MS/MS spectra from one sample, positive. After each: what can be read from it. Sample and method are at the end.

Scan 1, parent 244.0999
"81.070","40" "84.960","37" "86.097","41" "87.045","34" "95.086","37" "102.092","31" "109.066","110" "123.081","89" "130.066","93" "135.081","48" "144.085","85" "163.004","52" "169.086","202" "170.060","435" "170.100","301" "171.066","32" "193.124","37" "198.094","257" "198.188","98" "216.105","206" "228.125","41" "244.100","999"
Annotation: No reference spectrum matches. No confident formula. Neutral losses: CO to 216.105, CH2O2 to 198.094, C2H2O3 to 170.100. Small ions: 123.081 C8H11O+, 102.092 C5H12NO+, 95.086 C7H11+, 87.045 C4H7O2+, 86.097 C5H12N+, 81.070 C6H9+. Eluted at 2.6 min.

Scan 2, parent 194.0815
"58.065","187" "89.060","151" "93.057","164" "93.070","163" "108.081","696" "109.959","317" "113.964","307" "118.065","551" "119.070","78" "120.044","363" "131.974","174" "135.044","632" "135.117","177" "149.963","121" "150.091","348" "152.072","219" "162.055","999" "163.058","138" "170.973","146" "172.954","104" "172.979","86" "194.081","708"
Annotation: Likely methyl 4-acetamidobenzoate, COC(=O)c1ccc(NC(C)=O)cc1 (C10H11NO3, [M+H]+). Estimated probability 0.76. Eluted at 2.6 min.
Candidates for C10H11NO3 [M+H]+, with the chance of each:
0.76 methyl 4-acetamidobenzoate, COC(=O)c1ccc(NC(C)=O)cc1
0.24 not listed
Peak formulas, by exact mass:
58.065 C3H8N+
89.060 C4H9O2+
93.057 C6H7N+•
93.070 C7H9+
108.081 C7H10N+ (C3H2O3 lost)
118.065 C8H8N+ (C2H4O3 lost)
120.044 C7H6NO+ (C3H6O2 lost)
135.044 C8H7O2+ from *c1ccc(C(=O)OC)cc1
150.091 C9H12NO+ (CO2 lost)
162.055 C9H8NO2+ (CH4O lost)
194.081 C10H12NO3+ (precursor)

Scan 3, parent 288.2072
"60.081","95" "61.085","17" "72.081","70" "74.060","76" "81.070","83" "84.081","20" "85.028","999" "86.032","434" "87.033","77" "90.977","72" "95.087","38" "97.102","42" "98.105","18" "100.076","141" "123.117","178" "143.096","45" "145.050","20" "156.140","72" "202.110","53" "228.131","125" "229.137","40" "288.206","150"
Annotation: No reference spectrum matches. No confident formula. Small ions: 123.117 C9H15+, 85.028 C4H5O2+, 81.070 C6H9+, 74.060 C3H8NO+, 72.081 C4H10N+, 60.081 C3H10N+. Eluted at 2.7 min.

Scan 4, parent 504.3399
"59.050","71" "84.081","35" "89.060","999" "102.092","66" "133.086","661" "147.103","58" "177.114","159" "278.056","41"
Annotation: [M+NH4]+ of C22H46O11; best candidate, uncertain: CCOCCOCCOCCOCCOCCOCCOCCOCCOCCOCCO. Class: Organooxygen compounds. Estimated probability 0.61. Eluted at 2.6 min.
Candidates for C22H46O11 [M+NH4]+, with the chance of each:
0.61 CCOCCOCCOCCOCCOCCOCCOCCOCCOCCOCCO
0.03 OCCOCCOCCOCCOCCCCOCCOCCOCCOCCOCCO
0.36 not listed
Peak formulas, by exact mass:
59.050 C3H7O+
89.060 C4H9O2+
133.086 C6H13O3+
177.114 C11H15NO+•

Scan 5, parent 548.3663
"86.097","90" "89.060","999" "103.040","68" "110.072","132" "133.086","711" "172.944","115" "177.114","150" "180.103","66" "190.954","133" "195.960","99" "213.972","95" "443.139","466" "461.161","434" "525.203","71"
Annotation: Ion formula probably C24H54NO12+. A better scan would help confirm this. Estimated probability 0.72. Eluted at 2.7 min.
Candidates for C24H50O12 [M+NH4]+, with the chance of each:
0.10 OCCOCCOCCOCCOCCOCCCCOCCOCCOCCOCCOCCO (in silico)
0.90 not listed
Peak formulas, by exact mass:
89.060 C4H9O2+
103.040 C4H7O3+
133.086 C6H13O3+
177.114 C11H15NO+•

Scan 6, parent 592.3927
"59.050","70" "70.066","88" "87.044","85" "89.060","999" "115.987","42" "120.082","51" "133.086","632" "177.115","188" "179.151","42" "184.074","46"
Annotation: C26H58NO13+; most likely C26H54O13 as [M+NH4]+. No structure assigned. Class: Organooxygen compounds. Estimated probability 0.81. Eluted at 2.8 min.
Candidates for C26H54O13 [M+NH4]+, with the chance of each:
0.16 CCOCCOCCOCCOCCOCCOCCOCCOCCOCCOCCOCCOCCO
0.09 OCCOCCOCCOCCOCCOCCCCOCCOCCOCCOCCOCCOCCO
0.75 not listed
Peak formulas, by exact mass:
59.050 C3H7O+
87.044 C4H7O2+
89.060 C4H9O2+
133.086 C6H13O3+
177.115 C11H15NO+•

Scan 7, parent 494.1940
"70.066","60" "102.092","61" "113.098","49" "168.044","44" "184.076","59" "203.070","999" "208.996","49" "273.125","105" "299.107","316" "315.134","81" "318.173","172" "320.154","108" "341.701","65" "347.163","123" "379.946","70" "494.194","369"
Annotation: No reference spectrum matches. Candidate ion formulas, none certain: C24H33NO8P+ (81% of fragment height). Small ions: 70.066 C4H8N+. Eluted at 2.6 min.

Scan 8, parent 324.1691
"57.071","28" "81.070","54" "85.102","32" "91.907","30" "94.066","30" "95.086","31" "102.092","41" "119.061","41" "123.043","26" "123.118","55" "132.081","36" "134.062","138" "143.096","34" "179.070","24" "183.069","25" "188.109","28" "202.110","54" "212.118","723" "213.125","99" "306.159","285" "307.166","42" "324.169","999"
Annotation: Ion formula probably C19H22N3O2+. Estimated probability 0.73. Eluted at 2.7 min.
Peak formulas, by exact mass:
81.070 C6H9+
85.102 C6H13+
94.066 C6H8N+
95.086 C7H11+
102.092 C5H12NO+
132.081 C9H10N+
212.118 C13H14N3+
306.159 C19H20N3O+ (H2O lost)
324.169 C19H22N3O2+ (precursor)

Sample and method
Organism: Homo sapiens
Instrument: Q Exactive
Preparation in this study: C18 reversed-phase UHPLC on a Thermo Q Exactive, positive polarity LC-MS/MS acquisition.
Method: C18 RP-UHPLC, positive mode, Q Exactive
Material: blood plasma
Data set: ONR HumanStudy
Repository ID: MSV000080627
